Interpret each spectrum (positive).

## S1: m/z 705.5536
strong (>30%): 184.0743 564.5349 [C36H70NO3+ (C2H8NO4P lost)] 565.5323 [C35H69N2O3+ (C3H9O4P lost)]
medium (5-30%): 117.0885 133.0854 142.0257 [C2H9NO4P+] 175.1009 184.1045 185.0740 214.1591 [C15H20N+] 298.3082 301.2782 321.2519 335.2499 335.2827 341.3336 355.2482 365.2332 379.1782 383.1911 393.2237 405.2270 405.2409 [C20H38O6P+] 412.2967 423.2543 437.5057 471.8105 488.9362 546.5185 563.5241 564.3387 564.4379 [C30H63NO6P+ (C8H15NO lost)] 565.7137 566.5390 605.5513 642.0045
Assignment: Ion formula probably C38H78N2O7P+. Confidence 0.58. Observed at 434 s.

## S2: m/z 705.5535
strong (>30%): 564.5380 [C36H70NO3+ (C2H8NO4P lost)]
medium (5-30%): 97.1006 [C7H13+] 124.1150 135.0788 184.0740 198.0359 201.1560 227.9267 237.1351 250.2255 251.1225 284.2070 287.2108 [C18H27N2O+] 295.1513 321.1274 321.2414 [C20H33O3+] 327.1541 334.9044 336.8389 338.2705 [C20H36NO3+] 339.1375 341.2632 381.1512 392.0240 407.2160 427.2060 435.0977 439.3206 [C22H48O6P+] 457.1256 525.5018 561.5328 563.5649 565.5410 566.5349 567.5518 581.2992
Assignment: Ion formula probably C38H78N2O7P+. Confidence 0.61. Observed at 426 s.

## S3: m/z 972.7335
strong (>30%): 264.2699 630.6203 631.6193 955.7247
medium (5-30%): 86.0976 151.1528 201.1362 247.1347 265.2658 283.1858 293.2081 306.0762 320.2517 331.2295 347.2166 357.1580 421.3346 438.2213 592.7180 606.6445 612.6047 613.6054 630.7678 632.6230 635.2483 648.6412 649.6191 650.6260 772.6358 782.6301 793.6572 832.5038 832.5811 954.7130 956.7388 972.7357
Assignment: Likely the lipid Hex2Cer 42:2;O2 (C54H101NO13, [M+H]+). Observed at 430 s.

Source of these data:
Sample origin: Homo sapiens sputum microbiota with fermented food microbes
Acquired on: maXis
Material: cystic fibrosis sputum
Treatment: co-culture with fermented food FF12
Study: CF Sputum vs. Food
Tags: sputum
Accession: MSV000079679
